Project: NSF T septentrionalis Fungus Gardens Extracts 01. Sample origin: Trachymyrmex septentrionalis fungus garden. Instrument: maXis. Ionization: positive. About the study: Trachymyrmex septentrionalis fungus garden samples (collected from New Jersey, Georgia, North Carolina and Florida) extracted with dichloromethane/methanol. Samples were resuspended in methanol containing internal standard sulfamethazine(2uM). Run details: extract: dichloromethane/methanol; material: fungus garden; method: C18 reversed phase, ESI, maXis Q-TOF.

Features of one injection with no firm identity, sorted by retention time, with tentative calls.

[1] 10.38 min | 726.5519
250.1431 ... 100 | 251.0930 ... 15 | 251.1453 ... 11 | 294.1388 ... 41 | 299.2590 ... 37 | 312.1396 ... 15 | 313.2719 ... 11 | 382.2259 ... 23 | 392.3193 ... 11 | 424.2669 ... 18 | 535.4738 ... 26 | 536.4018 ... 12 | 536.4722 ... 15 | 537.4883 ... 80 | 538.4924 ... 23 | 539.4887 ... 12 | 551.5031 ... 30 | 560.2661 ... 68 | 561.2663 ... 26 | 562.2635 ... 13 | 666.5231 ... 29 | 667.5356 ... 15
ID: Tentative composition C41H76NO9+. A better scan would help confirm this. Estimated probability 0.80.
Assigned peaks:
667.5356 C39H73NO7+•
551.5031 C35H67O4+
537.4883 C34H65O4+
535.4738 C34H63O4+
299.2590 C18H35O3+
294.1388 C23H18+•
251.0930 C16H13NO2+•
250.1431 C14H20NO3+

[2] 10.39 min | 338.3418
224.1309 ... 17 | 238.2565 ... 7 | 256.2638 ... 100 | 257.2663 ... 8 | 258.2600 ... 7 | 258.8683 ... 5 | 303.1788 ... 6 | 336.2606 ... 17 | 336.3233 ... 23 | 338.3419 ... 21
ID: Tentatively N-cyclohexylhexadecanamide, CCCCCCCCCCCCCCCC(=O)NC1CCCCC1 or a related isomer (C22H43NO, [M+H]+). A better scan would help confirm this. Estimated probability 0.67.
Assigned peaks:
338.3419 C22H44NO+ precursor
256.2638 C16H34NO+ (loss of C6H10)
Ranked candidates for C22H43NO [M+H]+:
0.67 N-cyclohexylhexadecanamide, CCCCCCCCCCCCCCCC(=O)NC1CCCCC1
0.33 other

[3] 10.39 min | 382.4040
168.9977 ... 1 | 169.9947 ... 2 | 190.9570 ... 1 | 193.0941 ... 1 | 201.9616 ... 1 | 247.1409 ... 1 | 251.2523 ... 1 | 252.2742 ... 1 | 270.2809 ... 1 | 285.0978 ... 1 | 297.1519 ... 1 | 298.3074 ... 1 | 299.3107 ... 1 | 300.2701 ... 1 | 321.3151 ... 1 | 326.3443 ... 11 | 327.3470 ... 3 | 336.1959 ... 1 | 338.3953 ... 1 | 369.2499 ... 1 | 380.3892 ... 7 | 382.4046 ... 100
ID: Tentative composition C25H52NO+. A better scan would help confirm this.

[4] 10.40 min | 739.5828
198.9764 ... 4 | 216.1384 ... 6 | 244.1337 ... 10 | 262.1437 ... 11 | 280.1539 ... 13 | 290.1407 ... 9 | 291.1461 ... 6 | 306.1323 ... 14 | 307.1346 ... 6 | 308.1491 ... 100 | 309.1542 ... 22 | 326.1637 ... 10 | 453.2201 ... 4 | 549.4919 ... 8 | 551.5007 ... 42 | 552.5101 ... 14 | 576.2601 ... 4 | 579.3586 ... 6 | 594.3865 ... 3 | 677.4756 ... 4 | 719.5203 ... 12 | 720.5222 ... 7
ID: Candidate ion formulas, none certain: C42H79N2O8+ 0.41.

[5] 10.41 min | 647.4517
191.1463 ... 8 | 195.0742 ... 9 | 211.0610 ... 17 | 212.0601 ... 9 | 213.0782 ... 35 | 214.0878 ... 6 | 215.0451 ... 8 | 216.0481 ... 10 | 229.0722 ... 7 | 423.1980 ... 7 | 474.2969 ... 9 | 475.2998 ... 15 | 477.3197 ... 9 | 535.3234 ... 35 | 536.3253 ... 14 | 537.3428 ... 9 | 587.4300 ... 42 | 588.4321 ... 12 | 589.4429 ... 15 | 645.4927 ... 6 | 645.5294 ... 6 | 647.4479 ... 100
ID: Tentative composition C36H64NaO8+. A better scan would help confirm this.

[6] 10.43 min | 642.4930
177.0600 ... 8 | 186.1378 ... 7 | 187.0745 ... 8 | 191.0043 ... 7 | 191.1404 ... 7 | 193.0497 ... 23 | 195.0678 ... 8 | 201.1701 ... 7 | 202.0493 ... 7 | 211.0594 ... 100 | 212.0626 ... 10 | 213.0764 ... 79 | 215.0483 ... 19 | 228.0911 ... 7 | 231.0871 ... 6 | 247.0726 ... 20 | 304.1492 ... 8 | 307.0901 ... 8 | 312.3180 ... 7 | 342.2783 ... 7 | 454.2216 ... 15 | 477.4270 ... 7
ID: Likely formula C36H64O8 ([M+NH4]+, ion C36H68NO8+). Another ion of the same compound would help confirm this. Estimated probability 0.72.
Assigned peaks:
342.2783 C23H36NO+
231.0871 C10H15O6+
213.0764 C10H13O5+
211.0594 C10H11O5+
202.0493 C11H8NO3+
193.0497 C10H9O4+
187.0745 C12H11O2+

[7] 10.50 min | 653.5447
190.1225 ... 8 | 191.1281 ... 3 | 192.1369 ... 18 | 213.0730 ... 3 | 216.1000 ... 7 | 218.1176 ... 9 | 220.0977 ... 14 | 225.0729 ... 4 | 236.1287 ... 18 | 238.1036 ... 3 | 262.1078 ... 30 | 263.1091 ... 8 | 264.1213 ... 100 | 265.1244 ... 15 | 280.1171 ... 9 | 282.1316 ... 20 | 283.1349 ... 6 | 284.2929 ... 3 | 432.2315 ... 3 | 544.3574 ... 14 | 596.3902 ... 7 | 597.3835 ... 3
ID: Tentative composition C38H73N2O6+. Another ion of the same compound would help confirm this.

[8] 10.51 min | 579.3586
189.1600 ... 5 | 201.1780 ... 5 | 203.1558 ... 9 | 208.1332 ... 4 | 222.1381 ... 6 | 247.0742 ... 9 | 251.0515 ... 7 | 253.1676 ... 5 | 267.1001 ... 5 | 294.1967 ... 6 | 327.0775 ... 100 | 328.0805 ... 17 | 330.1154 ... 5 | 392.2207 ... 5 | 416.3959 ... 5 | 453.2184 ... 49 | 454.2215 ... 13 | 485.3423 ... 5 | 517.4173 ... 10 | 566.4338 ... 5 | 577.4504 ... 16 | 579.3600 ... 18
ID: Tentative composition C36H52O4P+. Likely class: Organic phosphoric acids and derivatives. Estimated probability 0.71.
Assigned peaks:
579.3600 C36H52O4P+ precursor
453.2184 C27H34O4P+
327.0775 C18H16O4P+
Ranked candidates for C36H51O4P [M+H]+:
0.18 bis(2-nonylphenyl) phenyl phosphate, CCCCCCCCCc1ccccc1OP(=O)(Oc1ccccc1)Oc1ccccc1CCCCCCCCC
0.14 bis(4-nonylphenyl) phenyl phosphate, CCCCCCCCCc1ccc(OP(=O)(Oc2ccccc2)Oc2ccc(CCCCCCCCC)cc2)cc1
0.68 other
